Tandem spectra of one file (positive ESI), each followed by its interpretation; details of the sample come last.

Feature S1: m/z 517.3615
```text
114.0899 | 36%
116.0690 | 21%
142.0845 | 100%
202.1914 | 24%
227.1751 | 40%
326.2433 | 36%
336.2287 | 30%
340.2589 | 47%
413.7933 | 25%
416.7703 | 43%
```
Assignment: Fragments with one fitting formula: 116.0690 C5H10NO2+. No confident formula. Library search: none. It comes off at 7.4 min.

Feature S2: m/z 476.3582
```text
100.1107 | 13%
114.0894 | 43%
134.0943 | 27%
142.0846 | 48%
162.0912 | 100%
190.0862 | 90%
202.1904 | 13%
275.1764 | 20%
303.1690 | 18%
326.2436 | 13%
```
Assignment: Fragments with one fitting formula: 100.1107 C6H14N+. No confident formula. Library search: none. It comes off at 7.5 min.

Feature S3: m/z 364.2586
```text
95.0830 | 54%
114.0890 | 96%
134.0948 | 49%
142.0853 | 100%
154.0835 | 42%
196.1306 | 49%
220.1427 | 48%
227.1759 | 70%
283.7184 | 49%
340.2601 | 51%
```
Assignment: Ranked ion formulas (unconfirmed): C20H34N3O3+, score 0.30. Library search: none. It comes off at 7.8 min.

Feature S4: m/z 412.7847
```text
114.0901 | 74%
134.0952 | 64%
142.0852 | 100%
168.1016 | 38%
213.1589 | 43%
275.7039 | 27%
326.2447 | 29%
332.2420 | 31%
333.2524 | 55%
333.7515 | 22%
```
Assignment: No confident formula. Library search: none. It comes off at 8.2 min.

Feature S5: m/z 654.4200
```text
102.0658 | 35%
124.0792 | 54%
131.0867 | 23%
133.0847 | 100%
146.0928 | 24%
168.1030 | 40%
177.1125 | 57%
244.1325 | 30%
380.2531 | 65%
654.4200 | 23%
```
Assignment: No confident formula. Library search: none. It comes off at 8.5 min.

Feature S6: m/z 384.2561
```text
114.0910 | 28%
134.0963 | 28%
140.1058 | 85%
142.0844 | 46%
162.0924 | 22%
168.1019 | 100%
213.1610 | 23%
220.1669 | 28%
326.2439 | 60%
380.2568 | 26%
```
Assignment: No confident formula. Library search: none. It comes off at 8.5 min.

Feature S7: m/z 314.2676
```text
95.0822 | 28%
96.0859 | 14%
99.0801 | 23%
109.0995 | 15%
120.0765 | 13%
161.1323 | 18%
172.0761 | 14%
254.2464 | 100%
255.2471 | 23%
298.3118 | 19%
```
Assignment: Best ion formula, uncertain: C18H36NO3+. Estimated probability 0.86. It comes off at 8.6 min.
Peaks: m/z 99.0801 C6H11O+; m/z 109.0995 C8H13+; m/z 161.1323 C12H17+; m/z 254.2464 C16H32NO+ (loss of C2H4O2)

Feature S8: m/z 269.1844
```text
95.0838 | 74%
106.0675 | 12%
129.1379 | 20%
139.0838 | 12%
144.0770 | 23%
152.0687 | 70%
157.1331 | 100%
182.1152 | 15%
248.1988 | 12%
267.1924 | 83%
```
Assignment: Fragments with one fitting formula: 129.1379 C7H17N2+. No confident formula. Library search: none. It comes off at 9.0 min.

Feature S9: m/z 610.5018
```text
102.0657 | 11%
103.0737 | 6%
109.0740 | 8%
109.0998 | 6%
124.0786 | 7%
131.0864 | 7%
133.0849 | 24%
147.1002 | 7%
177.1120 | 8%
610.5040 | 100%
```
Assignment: Best ion formula, uncertain: C36H68NO6+. Estimated probability 0.63. It comes off at 9.0 min.
Peaks: m/z 103.0737 C5H11O2+; m/z 109.0998 C8H13+; m/z 147.1002 C7H15O3+; m/z 610.5040 precursor

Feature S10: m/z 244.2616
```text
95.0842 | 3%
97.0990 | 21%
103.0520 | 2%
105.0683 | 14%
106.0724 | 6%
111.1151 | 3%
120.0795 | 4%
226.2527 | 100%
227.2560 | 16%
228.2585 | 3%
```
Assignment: A weak lead: SPB 15:0;O, C15H33NO, [M+H]+. Estimated probability 0.56. It comes off at 9.4 min.
Peaks: m/z 97.0990 C7H13+; m/z 226.2527 C15H32N+ (loss of H2O)

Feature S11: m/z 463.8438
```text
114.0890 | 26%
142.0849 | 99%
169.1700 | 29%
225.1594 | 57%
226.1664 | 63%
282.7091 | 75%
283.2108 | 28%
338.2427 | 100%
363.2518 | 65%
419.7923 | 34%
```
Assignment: Fragments with one fitting formula: 169.1700 C10H21N2+. No confident formula. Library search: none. It comes off at 9.5 min.

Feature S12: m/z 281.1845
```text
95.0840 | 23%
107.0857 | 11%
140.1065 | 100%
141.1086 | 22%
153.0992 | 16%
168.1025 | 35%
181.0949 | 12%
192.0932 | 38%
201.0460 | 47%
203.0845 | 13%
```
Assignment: Fragments with one fitting formula: 107.0857 C8H11+. No confident formula. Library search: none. It comes off at 9.5 min.

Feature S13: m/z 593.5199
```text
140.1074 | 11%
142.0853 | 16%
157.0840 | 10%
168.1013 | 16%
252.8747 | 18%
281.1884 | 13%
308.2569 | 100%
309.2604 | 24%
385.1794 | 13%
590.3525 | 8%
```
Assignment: Fragments with one fitting formula: 140.1074 C8H14NO+. Ranked ion formulas (unconfirmed): C36H69N2O4+, score 0.09. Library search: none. It comes off at 11.0 min.

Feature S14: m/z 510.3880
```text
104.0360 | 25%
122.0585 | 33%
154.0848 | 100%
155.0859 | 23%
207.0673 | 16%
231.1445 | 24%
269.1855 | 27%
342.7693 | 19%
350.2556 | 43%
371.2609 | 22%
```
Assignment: Ranked ion formulas (unconfirmed): C28H52N3O5+, score 0.11. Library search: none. It comes off at 12.4 min.

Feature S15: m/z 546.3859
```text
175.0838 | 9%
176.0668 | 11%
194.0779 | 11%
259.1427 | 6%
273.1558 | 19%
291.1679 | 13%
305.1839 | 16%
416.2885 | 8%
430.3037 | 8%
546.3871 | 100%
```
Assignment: Ranked ion formulas (unconfirmed): C29H57NO6P+, score 0.14. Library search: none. It comes off at 12.7 min.

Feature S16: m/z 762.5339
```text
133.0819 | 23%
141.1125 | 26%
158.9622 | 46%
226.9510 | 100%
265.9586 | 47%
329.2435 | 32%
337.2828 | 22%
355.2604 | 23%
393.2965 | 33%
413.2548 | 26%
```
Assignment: No confident formula. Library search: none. It comes off at 14.2 min.

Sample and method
Sample origin: Xenorhabdus
Mass spectrometer: impact
Preparation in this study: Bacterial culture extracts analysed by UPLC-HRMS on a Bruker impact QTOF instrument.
Study: Xenorhabdus Photorhabdus GoetheUni
Accession: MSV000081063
